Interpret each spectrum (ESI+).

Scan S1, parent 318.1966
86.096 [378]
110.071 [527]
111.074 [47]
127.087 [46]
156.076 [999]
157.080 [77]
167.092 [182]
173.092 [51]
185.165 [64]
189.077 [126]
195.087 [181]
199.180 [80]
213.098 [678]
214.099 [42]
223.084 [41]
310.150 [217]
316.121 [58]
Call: By mass alone: 110.071 C5H8N3+, 86.096 C5H12N+. Elutes at 198 s.

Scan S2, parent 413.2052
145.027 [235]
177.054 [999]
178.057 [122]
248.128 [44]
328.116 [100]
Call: Ion C23H29N2O5+, likely [M+H]+ of C23H28N2O5; structure open. Likely class: Cinnamic acids and derivatives. Elutes at 219 s.
Ranked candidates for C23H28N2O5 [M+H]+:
  COc1cc(C=CC(=O)NCCCCNC(=O)CCc2ccc(O)cc2)ccc1O (in silico): 16%
  COc1cc(C=CC(=O)N(CCCCN)C(=O)CCc2ccc(O)cc2)ccc1O (in silico): 4%
  something else: 80%
Peak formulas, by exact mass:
  145.027 C9H5O2+
  177.054 C10H9O3+
  248.128 C14H18NO3+
  328.116 C18H18NO5+ (loss of C5H11N)

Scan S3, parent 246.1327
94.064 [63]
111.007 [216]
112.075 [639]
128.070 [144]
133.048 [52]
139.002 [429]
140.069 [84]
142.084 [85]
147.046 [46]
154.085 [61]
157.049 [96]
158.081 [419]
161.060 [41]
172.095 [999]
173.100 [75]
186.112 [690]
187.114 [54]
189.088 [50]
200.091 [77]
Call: Ion C11H20NO5+, likely [M+H]+ of C11H19NO5; structure open. Likely class: Carboxylic acids and derivatives. Elutes at 211 s.
Peak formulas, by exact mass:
  94.064 C6H8N+
  111.007 C5H3O3+
  112.075 C6H10NO+
  128.070 C6H10NO2+
  133.048 C5H9O4+
  154.085 C8H12NO2+ (loss of C3H8O3)
  157.049 C7H9O4+ (loss of C4H11NO)
  158.081 C7H12NO3+ (loss of C4H8O2)
  161.060 C10H9O2+ (loss of CH11NO3)
  172.095 C8H14NO3+ (loss of C3H6O2)
  186.112 C9H16NO3+ (loss of C2H4O2)
  200.091 C9H14NO4+ (loss of C2H6O)

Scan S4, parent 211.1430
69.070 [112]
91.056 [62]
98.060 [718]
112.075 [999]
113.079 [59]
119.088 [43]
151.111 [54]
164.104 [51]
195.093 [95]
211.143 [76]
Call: Ion C11H19N2O2+, likely [M+H]+ of C11H18N2O2; structure open. Elutes at 212 s.
Peak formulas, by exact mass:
  69.070 C5H9+
  98.060 C5H8NO+
  112.075 C6H10NO+ (loss of C5H9NO)
  151.111 C10H15O+ (loss of CH4N2O)
  211.143 C11H19N2O2+ (precursor)

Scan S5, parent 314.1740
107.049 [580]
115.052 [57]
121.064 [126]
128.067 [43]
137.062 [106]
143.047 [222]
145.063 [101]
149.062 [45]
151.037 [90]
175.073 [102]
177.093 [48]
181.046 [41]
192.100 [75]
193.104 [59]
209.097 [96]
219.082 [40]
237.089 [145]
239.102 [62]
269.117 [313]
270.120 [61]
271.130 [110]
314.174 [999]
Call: Mass differences fit C2H7N to 269.117. By mass alone: 107.049 C7H7O+. Elutes at 210 s.

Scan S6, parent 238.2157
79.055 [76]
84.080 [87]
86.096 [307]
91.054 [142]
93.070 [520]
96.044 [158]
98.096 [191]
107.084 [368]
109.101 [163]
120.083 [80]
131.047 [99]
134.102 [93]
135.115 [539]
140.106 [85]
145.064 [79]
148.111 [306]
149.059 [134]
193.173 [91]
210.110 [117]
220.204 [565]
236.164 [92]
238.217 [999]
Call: Best ion formula, uncertain: C15H28NO+. Elutes at 211 s.
Peak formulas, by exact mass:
  84.080 C5H10N+
  86.096 C5H12N+
  91.054 C7H7+
  93.070 C7H9+
  96.044 C5H6NO+
  98.096 C6H12N+
  107.084 C8H11+
  109.101 C8H13+
  135.115 C10H15+
  140.106 C8H14NO+ (loss of C7H14)
  238.217 C15H28NO+ (precursor)

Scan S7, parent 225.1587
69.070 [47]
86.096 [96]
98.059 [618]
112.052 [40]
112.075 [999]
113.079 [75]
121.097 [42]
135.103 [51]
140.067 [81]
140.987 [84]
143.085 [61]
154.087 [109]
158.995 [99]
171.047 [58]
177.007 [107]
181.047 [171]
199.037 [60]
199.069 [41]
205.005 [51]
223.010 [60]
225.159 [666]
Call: Best ion formula, uncertain: C12H21N2O2+. This spectrum alone may not be enough to confirm it. Elutes at 216 s.
Peak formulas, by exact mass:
  69.070 C5H9+
  86.096 C5H12N+
  98.059 C5H8NO+
  112.075 C6H10NO+
  121.097 C4H13N2O2+
  143.085 C11H11+ (loss of CH10N2O2)
  225.159 C12H21N2O2+ (precursor)

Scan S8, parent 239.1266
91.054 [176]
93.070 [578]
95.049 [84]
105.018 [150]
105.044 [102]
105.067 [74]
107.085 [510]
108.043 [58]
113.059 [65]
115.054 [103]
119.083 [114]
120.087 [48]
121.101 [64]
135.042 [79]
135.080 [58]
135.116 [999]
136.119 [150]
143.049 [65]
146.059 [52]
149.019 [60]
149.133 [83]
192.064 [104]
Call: Ion C13H19O4+, likely [M+H]+ of C13H18O4; structure open. Elutes at 220 s.
Peak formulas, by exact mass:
  91.054 C7H7+
  93.070 C7H9+
  95.049 C6H7O+
  105.018 C3H5O4+
  107.085 C8H11+
  113.059 C6H9O2+
  115.054 C9H7+
  121.101 C9H13+
  135.080 C9H11O+
  135.116 C10H15+
  143.049 C10H7O+ (loss of C3H12O3)

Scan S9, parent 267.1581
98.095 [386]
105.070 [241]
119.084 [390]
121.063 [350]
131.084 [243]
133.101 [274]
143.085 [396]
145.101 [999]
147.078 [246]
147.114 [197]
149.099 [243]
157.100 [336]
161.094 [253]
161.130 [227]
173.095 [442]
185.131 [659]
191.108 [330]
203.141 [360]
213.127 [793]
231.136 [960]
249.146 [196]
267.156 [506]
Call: Mass differences fit 2 H2O to 231.136, 3 H2O to 213.127, CH2O2 + H2O to 203.141. By mass alone: 145.101 C11H13+, 133.101 C10H13+, 105.070 C8H9+. Elutes at 201 s.

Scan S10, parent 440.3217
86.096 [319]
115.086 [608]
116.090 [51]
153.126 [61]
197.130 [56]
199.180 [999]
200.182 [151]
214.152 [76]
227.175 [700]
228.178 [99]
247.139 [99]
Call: Best ion formula, uncertain: C22H42N5O4+. Likely class: Carboxylic acids and derivatives. Elutes at 214 s.
Ranked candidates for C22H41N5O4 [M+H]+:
  CCC(C)C(N)C(=O)NC(C(=O)NC(C(=O)N1CCCC1C(N)=O)C(C)C)C(C)CC (in silico): 11%
  something else: 89%
Peak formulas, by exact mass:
  86.096 C5H12N+
  115.086 C5H11N2O+
  153.126 C10H17O+
  199.180 C11H23N2O+
  227.175 C12H23N2O2+
  247.139 C9H19N4O4+

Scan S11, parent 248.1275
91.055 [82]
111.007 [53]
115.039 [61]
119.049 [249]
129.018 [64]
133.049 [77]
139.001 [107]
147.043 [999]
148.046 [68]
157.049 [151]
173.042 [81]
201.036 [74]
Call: Candidate ion formulas, none certain: C14H18NO3+ 0.68. If right, neutral C14H17NO3, [M+H]+. Under C14H18NO3+: main product ions: 147.043 C9H7O2+, 119.049 C8H7O+, 115.039 C5H7O3+, 111.007 C5H3O3+. Elutes at 219 s.

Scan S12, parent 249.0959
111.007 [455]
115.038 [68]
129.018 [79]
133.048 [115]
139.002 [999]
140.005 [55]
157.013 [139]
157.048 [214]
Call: Ion C10H17O7+, likely [M+H]+ of C10H16O7; structure open. Much of the strong signal is not assigned to this ion. Elutes at 208 s.

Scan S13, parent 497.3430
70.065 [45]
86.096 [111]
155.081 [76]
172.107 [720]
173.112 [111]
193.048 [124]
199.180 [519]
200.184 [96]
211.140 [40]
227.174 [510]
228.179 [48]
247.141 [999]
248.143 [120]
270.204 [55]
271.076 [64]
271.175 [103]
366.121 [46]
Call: Candidate ion formulas, none certain: C24H45N6O5+ 0.10. By mass alone: 172.107 C7H14N3O2+, 86.096 C5H12N+. Elutes at 213 s.

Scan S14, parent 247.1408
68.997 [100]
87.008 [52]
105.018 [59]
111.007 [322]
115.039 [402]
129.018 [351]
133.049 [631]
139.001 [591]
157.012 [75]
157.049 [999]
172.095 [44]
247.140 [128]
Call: Tentatively 1-piperidin-1-yl-3-pyrrolidin-1-ylpropane-1,3-dione, O=C(CC(=O)N1CCCC1)N1CCCCC1 (C12H20N2O2, [M+Na]+). This ion alone may not settle the call. Elutes at 215 s.
Peak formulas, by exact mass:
  68.997 C3HO2+
  115.039 C6H6NNa+•
  247.140 C12H20N2NaO2+ (precursor)

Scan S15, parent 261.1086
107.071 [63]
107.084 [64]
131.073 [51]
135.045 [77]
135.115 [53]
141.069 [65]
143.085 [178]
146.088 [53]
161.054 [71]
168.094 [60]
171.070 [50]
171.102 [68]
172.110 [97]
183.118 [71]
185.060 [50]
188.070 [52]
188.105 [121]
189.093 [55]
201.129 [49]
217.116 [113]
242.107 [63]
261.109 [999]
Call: The ion is C13H18NaO4+. This ion alone may not settle the call. Elutes at 221 s.

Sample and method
Source given for the study: food metagenome
Acquired on: maXis
Preparation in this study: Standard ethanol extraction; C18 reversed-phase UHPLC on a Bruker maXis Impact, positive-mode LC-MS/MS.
Extract: ethanol
Method: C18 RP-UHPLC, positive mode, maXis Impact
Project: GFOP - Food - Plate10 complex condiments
